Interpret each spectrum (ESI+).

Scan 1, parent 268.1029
65.078   9%
67.987   8%
70.049   9%
110.033   21% C4H4N3O+ (C6H10N2O3 lost)
118.056   10%
124.133   8%
128.047   7%
134.046   8%
135.029   28% C5H3N4O+ (C5H11NO3 lost)
141.124   8%
145.069   5%
152.055   100% C5H6N5O+ (C5H8O3 lost)
153.034   8%
153.056   5%
154.057   7%
156.968   9%
182.094   11%
262.915   11%
Which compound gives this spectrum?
Likely formula C10H13N5O4 ([M+H]+, ion C10H14N5O4+). (p = 0.84). Retention time: 1.4 min.
Structure candidates for C10H13N5O4 [M+H]+, most likely first: 14% Nc1nc(=O)c2ncn(C3OC(CO)CC3O)c2[nH]1; 12% Oxetanocin G, N=c1nc(O)c2ncn(C3OC(CO)C3CO)c2[nH]1; 9% 2'-Deoxyguanosine, N=c1nc(O)c2ncn(C3CC(O)C(CO)O3)c2[nH]1; 3% Nc1[nH]c(=O)nc2c1ncn2C1OC(CO)CC1O; 62% none of these

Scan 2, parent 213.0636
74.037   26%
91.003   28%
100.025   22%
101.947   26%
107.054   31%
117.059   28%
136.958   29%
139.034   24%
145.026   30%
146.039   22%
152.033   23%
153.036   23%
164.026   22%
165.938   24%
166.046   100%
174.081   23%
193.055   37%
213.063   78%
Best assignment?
Likely 1-[2-(trifluoromethyl)phenyl]imidazole, FC(F)(F)c1ccccc1-n1ccnc1 (C10H7F3N2, [M+H]+). Retention time: 3.0 min.

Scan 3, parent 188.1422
73.003   4%
73.085   7%
82.997   9%
90.045   12%
91.054   100% C7H7+ (C6H11N lost)
92.059   11%
93.056   12%
98.115   3%
103.051   6%
122.941   9%
132.958   3%
136.895   3%
136.935   5%
137.117   3%
141.983   5%
142.957   9%
158.095   7% C11H12N+ (C2H6 lost)
185.045   6%
Annotation?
Ion formula probably C13H18N+. This scan alone may not settle the call. (p = 0.88). Retention time: 3.1 min.

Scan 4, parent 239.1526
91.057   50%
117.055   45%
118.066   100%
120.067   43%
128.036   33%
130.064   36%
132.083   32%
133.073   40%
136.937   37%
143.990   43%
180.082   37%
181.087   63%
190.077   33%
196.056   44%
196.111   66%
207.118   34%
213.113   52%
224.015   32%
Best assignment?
Ion formula probably C16H19N2+. Some main peaks are unassigned, so the spectrum may be mixed. Retention time: 3.5 min.

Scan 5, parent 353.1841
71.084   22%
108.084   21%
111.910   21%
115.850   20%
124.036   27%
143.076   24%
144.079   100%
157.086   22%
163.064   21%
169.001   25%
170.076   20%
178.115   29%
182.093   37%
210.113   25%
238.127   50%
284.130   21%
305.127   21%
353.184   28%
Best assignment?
Ion formula probably C21H25N2O3+. Retention time: 3.8 min.

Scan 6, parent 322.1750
95.049   37% C6H7O+
96.081   33% C6H10N+
107.047   10%
111.089   12%
114.090   65% C6H12NO+
121.028   100% C7H5O2+
122.032   10%
122.058   20% C7H8NO+
139.036   45%
139.083   15%
140.038   10%
164.146   11%
167.070   17% C9H11O3+ (*Oc1ccc(C(=O)OCC)cc1)
227.865   10%
277.117   12% C14H17N2O4+ (C2H7N lost)
294.147   19% C14H20N3O4+ (C2H4 lost)
295.150   12%
322.175   56% C16H24N3O4+ precursor
Best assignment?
Likely gabexate, CCOC(=O)c1ccc(OC(=O)CCCCCN=C(N)N)cc1 (C16H23N3O4, [M+H]+). Likely class: Benzene and substituted derivatives. (p = 0.78). Retention time: 4.1 min.
Structure candidates for C16H23N3O4 [M+H]+, most likely first: 78% gabexate, CCOC(=O)c1ccc(OC(=O)CCCCCN=C(N)N)cc1; 15% ethyl 3-[6-(diaminomethylideneamino)hexanoyloxy]benzoate, CCOC(=O)c1cccc(OC(=O)CCCCCN=C(N)N)c1; 4% ethyl 4-[2-(diaminomethylideneamino)hexanoyloxy]benzoate, CCCCC(N=C(N)N)C(=O)Oc1ccc(C(=O)OCC)cc1; 3% none of these

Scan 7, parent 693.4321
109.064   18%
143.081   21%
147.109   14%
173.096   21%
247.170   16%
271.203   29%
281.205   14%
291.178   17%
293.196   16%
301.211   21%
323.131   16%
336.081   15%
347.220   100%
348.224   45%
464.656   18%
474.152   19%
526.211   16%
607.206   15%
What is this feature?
Ion formula probably C42H61O8+. This scan alone may not settle the call. Some main peaks are unassigned, so the spectrum may be mixed. Retention time: 4.4 min.

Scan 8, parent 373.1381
101.108   18% C5H13N2+
109.096   17%
165.072   27% C10H13S+
176.046   23%
178.079   41%
192.085   22%
193.021   17%
203.110   17%
209.041   42% C14H9S+ (C6H16N2OS lost)
210.051   100%
211.052   27%
257.044   59% C15H13S2+ (C5H12N2O lost)
258.051   36%
259.038   17% C13H11N2S2+ (C7H14O lost)
273.042   22% C15H13OS2+ (C5H12N2 lost)
284.060   33%
286.063   25%
355.143   17%
What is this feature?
Ion formula probably C20H25N2OS2+. (p = 0.57). Retention time: 4.6 min.
Structure candidates for C20H24N2OS2 [M+H]+, most likely first: 20% CSc1ccc2c(c1)C(N1CC[N+](C)([O-])CC1)Cc1ccccc1S2; 16% CN1CCN(C2Cc3ccccc3Sc3ccc(S(C)=O)cc32)CC1; 3% CSc1ccc2c(c1)C([N+]1([O-])CCN(C)CC1)Cc1ccccc1S2 (in silico); 61% none of these

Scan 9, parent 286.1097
44.992   15%
87.041   14%
93.035   16%
95.050   14% C6H7O+ (C7H13NO3S lost)
105.065   13%
106.063   15% C7H8N+ (C6H12O4S lost)
121.026   100% C7H5O2+ (C6H15NO2S lost)
131.069   13% C6H11O3+ (C7H9NOS lost)
139.034   28%
149.032   76%
184.989   54% C7H5O4S+ (C6H15N lost)
185.987   13% C6H4NO4S+ (C7H16 lost)
186.985   17%
197.964   14%
202.015   34% C7H8NO4S+ (C6H12 lost)
242.048   27% C10H12NO4S+ (C3H8 lost)
270.055   13%
284.221   16%
Best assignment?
Ion formula probably C13H20NO4S+. Likely class: Benzene and substituted derivatives. (p = 0.66). Retention time: 4.9 min.
Structure candidates for C13H19NO4S [M+H]+, most likely first: 20% probenecid, CCCN(CCC)S(=O)(=O)c1ccc(C(=O)O)cc1; 80% none of these

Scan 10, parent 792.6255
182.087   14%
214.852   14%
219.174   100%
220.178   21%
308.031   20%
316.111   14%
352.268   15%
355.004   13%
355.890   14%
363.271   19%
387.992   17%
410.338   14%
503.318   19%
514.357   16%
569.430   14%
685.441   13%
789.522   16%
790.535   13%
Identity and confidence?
Likely Irganox 1330, Cc1c(Cc2cc(C(C)(C)C)c(O)c(C(C)(C)C)c2)c(C)c(Cc2cc(C(C)(C)C)c(O)c(C(C)(C)C)c2)c(C)c1Cc1cc(C(C)(C)C)c(O)c(C(C)(C)C)c1 (C54H78O3, [M+NH4]+). Some main peaks are unassigned, so the spectrum may be mixed. Retention time: 7.9 min.

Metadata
Acquired on: maXis
Study design: A library of known pharmacologically active compounds was pooled by plate row and analysed by LC-MS/MS to build reference spectra for a spectral library. Each run holds a pool of compounds from one library stock plate, with no biological comparison.
Sample: run type: standard; extract: methanol; dose: 10 µM
Study: NIH Pharmacologically Active Library
